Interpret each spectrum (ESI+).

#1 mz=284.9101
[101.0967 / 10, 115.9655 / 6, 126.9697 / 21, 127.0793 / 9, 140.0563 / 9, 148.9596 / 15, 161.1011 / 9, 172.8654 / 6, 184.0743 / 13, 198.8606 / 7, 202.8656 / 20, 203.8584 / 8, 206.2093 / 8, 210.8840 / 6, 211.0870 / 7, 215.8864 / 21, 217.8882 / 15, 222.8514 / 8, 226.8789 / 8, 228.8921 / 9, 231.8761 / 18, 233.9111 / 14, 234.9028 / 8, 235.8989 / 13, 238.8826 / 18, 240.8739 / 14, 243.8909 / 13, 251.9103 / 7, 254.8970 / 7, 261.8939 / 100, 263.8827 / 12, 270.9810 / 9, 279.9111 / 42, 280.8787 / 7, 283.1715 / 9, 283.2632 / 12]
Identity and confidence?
Likely inorganic or metal-containing ion. Eluted at 802 s.

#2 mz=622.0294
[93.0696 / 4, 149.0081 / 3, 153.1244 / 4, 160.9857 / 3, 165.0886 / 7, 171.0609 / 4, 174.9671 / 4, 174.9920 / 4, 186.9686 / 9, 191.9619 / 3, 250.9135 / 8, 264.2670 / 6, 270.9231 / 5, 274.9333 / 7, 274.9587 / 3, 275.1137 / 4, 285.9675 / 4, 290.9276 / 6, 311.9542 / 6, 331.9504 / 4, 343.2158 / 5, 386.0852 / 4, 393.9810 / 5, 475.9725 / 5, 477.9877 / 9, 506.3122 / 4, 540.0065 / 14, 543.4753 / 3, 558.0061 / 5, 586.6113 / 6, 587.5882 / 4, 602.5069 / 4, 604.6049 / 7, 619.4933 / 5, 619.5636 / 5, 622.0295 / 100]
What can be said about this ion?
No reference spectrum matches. No confident formula. Mass differences fit C6H10O4 to 475.9725. By mass alone: 93.0696 C7H9+. Eluted at 804 s.

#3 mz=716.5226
[81.0709 / 4, 95.0845 / 4, 97.0966 / 2, 107.0859 / 2, 109.1004 / 2, 125.0004 / 2, 149.1332 / 3, 184.0725 / 20 = C5H15NO4P+, 185.1355 / 2, 239.2359 / 6 = C16H31O+, 263.2377 / 3, 264.2372 / 2, 282.2807 / 2, 306.2803 / 9, 337.2832 / 3, 575.5026 / 100 = C37H67O4+, 576.5073 / 34, 577.5223 / 3, 713.4504 / 2, 716.5230 / 12 = C39H75NO8P+ (precursor)]
Which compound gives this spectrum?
Composition C39H75NO8P+; not identified further. This scan alone may not settle the call. Eluted at 794 s.

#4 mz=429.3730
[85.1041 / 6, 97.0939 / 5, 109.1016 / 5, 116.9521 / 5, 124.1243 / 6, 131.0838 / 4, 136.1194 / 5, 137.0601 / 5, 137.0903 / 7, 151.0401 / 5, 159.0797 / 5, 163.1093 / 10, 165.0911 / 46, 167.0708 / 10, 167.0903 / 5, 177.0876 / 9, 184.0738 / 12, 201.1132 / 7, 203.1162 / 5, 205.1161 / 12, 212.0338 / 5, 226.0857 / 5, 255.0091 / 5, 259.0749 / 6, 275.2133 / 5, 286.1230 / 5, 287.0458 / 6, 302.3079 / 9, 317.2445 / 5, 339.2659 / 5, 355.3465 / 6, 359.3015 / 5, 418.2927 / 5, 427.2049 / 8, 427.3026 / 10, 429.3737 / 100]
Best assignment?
Ion formula probably C29H49O2+. Eluted at 798 s.

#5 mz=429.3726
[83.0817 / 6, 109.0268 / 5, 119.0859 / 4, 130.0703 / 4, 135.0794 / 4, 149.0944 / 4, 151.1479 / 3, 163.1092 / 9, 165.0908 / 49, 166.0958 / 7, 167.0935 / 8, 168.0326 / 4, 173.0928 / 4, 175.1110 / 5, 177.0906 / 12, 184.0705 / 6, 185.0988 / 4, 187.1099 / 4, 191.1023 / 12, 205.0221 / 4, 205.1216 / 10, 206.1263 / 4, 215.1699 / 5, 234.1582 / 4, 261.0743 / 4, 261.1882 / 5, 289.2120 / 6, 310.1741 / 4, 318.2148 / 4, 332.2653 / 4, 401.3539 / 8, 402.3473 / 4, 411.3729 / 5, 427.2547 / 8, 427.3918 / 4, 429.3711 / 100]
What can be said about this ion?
Composition C29H49O2+; not identified further. Eluted at 800 s.

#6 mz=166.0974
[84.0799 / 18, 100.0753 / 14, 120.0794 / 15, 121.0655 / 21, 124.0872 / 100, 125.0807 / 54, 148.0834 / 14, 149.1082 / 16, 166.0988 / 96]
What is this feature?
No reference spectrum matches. No confident formula. Mass differences fit C2H2O to 124.0872. Eluted at 797 s.

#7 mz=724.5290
[86.0980 / 3, 107.0836 / 3, 109.1012 / 2, 119.0886 / 2, 123.1156 / 3, 124.9972 / 4, 133.1030 / 3, 146.9804 / 5, 159.1190 / 2, 184.0734 / 100 = C5H15NO4P+, 266.2837 / 2, 330.2850 / 2, 337.2633 / 2, 361.2708 / 27, 362.2761 / 7, 364.2589 / 13 = C22H36O4+•, 484.2802 / 2, 495.2737 / 3, 542.4908 / 7 = C36H64NO2+, 543.4941 / 7, 583.5068 / 4 = C39H67O3+, 663.4421 / 2, 664.4553 / 2, 666.4749 / 3, 667.4870 / 6, 685.4396 / 6, 686.4479 / 2, 724.5339 / 10 = C41H75NO7P+ (precursor)]
What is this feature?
Composition C41H75NO7P+; not identified further. Likely class: Glycerophospholipids. This scan alone may not settle the call. Eluted at 803 s.

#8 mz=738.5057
[98.9764 / 4, 105.0675 / 4, 117.0689 / 4 = C9H9+, 123.0823 / 4, 125.0023 / 8, 147.1183 / 9, 161.1304 / 5, 164.0064 / 22, 184.0737 / 100 = C5H15NO4P+, 185.0803 / 12 = C9H13O4+, 186.0822 / 4, 189.1603 / 5, 235.1625 / 5, 308.2969 / 5, 313.2956 / 5, 323.2185 / 4, 326.3094 / 5, 337.2745 / 4 = C21H37O3+, 338.2195 / 4, 484.8833 / 4, 575.5038 / 17 = C37H67O4+, 576.4999 / 11 = C36H66NO4+, 597.3593 / 6, 597.4852 / 5, 598.4888 / 9, 599.5106 / 11, 600.4896 / 6, 601.5217 / 28, 602.5081 / 8, 695.4626 / 7 = C39H68O8P+ (C2H5N lost), 701.3043 / 4, 734.5709 / 8, 735.0079 / 6, 735.5301 / 7, 735.5847 / 6, 738.5048 / 60 = C41H73NO8P+ (precursor)]
Annotation?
Ion formula probably C41H73NO8P+. Likely class: Glycerophospholipids. Eluted at 798 s.

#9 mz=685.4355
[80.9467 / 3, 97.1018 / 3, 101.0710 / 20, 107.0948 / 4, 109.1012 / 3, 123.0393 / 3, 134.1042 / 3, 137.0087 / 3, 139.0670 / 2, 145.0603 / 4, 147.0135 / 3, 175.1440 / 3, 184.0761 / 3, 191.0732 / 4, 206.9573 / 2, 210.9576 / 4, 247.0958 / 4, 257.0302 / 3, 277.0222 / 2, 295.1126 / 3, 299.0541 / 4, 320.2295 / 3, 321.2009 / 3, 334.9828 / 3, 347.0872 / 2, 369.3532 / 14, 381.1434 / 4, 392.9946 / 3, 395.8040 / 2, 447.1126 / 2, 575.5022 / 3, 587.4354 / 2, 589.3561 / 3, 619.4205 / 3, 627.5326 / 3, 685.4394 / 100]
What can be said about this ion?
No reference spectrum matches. No confident formula. By mass alone: 145.0603 C5H9N2O3+, 109.1012 C8H13+, 101.0710 C4H9N2O+. Eluted at 814 s.

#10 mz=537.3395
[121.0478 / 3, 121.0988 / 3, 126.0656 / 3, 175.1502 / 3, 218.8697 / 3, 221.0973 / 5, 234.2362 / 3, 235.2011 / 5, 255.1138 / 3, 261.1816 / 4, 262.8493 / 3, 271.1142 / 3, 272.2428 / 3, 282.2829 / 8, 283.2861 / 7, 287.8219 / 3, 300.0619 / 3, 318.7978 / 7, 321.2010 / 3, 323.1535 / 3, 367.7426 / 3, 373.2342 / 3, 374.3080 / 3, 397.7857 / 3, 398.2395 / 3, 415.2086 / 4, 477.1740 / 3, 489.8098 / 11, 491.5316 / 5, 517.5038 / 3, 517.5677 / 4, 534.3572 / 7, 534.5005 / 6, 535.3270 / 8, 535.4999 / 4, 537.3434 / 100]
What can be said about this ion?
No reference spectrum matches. No confident formula. By mass alone: 126.0656 C5H8N3O+. Eluted at 796 s.

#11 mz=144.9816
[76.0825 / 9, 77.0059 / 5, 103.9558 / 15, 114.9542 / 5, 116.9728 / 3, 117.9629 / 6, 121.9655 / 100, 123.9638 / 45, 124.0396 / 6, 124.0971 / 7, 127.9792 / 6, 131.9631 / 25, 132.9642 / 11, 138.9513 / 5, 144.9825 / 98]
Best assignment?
Likely inorganic or metal-containing ion. Eluted at 793 s.

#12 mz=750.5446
[85.1021 / 4, 86.0959 / 4, 123.1163 / 3, 125.0005 / 9 = C2H6O4P+, 146.9772 / 3, 164.0087 / 2, 184.0727 / 100 = C5H15NO4P+, 361.2751 / 2, 385.2746 / 5 = C25H37O3+, 568.5197 / 4, 609.5122 / 10, 610.5247 / 3, 611.5180 / 2, 692.5090 / 2, 746.5940 / 3, 747.5210 / 11, 747.5802 / 4]
Annotation?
Likely formula C43H76NO7P ([M+H]+, ion C43H77NO7P+). Likely class: Glycerophospholipids. Eluted at 806 s.

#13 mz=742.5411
[81.0694 / 6 = C6H9+, 95.0839 / 4, 109.0994 / 5, 111.1174 / 5 = C8H15+, 120.9650 / 5, 121.1019 / 7 = C9H13+, 123.1168 / 3, 125.0002 / 3, 125.0924 / 2, 135.1175 / 5 = C10H15+, 164.0113 / 5 = C4H7NO4P+, 166.0608 / 2, 171.1147 / 2, 175.1439 / 2, 177.0938 / 3, 184.0740 / 100 = C5H15NO4P+, 185.0759 / 6, 245.2297 / 3, 263.2282 / 3, 265.2592 / 3, 306.2836 / 8, 308.3054 / 3, 337.2846 / 3, 462.2868 / 2, 598.4913 / 4, 599.5072 / 2, 601.4364 / 2, 601.5167 / 71 = C39H69O4+, 602.5236 / 32 = C35H73NO4P+, 603.5249 / 11, 605.4816 / 4, 738.5012 / 2, 739.4924 / 7, 740.4670 / 3, 740.5540 / 2, 742.5327 / 11 = C41H77NO8P+ (precursor)]
Identity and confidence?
Composition C41H77NO8P+; not identified further. This scan alone may not settle the call. Eluted at 807 s.

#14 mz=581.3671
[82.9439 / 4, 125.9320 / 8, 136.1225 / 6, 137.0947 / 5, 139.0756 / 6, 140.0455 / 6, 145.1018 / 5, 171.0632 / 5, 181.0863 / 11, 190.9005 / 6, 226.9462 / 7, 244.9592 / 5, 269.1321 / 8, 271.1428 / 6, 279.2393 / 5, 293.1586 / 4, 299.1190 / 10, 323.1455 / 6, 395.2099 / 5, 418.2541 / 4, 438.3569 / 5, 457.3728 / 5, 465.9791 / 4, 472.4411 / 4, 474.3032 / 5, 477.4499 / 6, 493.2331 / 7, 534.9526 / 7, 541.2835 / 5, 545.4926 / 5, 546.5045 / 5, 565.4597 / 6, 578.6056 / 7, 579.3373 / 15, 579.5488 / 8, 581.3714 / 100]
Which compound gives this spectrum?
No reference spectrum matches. No confident formula. By mass alone: 140.0455 C5H6N3O2+, 139.0756 C8H11O2+. Eluted at 813 s.

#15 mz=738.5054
[82.9433 / 5, 86.0944 / 5, 101.0753 / 5, 120.9643 / 24, 124.9967 / 8, 133.1022 / 5, 153.0503 / 4, 164.0130 / 5, 184.0727 / 100 = C5H15NO4P+, 185.0723 / 6, 229.0777 / 4, 241.0212 / 4, 257.1241 / 3, 300.6931 / 3, 307.2809 / 4, 343.0688 / 5, 413.0052 / 4, 438.2869 / 3, 450.6676 / 4, 499.2065 / 4, 521.5073 / 4, 523.2921 / 3, 575.5084 / 18, 576.4975 / 8 = C36H66NO4+, 597.4878 / 7 = C39H65O4+, 598.4826 / 9 = C38H64NO4+, 599.5024 / 20 = C39H67O4+, 601.5222 / 8, 602.5336 / 9, 677.4272 / 4, 699.0167 / 5, 725.5496 / 6, 735.4135 / 4, 735.6127 / 7, 736.6850 / 5, 738.5046 / 53 = C41H73NO8P+ (precursor)]
What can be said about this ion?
Ion formula probably C41H73NO8P+. Likely class: Glycerophospholipids. Eluted at 799 s.

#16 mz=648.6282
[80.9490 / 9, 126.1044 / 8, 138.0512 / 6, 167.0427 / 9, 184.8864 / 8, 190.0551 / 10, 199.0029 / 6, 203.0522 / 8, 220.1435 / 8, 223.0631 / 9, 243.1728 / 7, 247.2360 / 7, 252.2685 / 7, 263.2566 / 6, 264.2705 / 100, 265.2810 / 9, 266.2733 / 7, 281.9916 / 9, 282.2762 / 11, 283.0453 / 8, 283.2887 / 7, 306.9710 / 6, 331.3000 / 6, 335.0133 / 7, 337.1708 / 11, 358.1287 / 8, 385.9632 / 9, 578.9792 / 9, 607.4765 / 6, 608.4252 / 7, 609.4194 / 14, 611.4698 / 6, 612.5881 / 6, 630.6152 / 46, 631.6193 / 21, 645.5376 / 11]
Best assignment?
Composition C42H82NO3+; not identified further. Eluted at 812 s.

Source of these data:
Sample origin: Homo sapiens
Mass spectrometer: maXis 4G
Preparation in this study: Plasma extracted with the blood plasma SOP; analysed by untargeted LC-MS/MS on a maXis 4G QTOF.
Material: blood plasma
Clinical group: liver cirrhosis
Title: Nobel twin study blood plasma
Tags: blood, serum, twins, NAFLD, Cirrhosis
MassIVE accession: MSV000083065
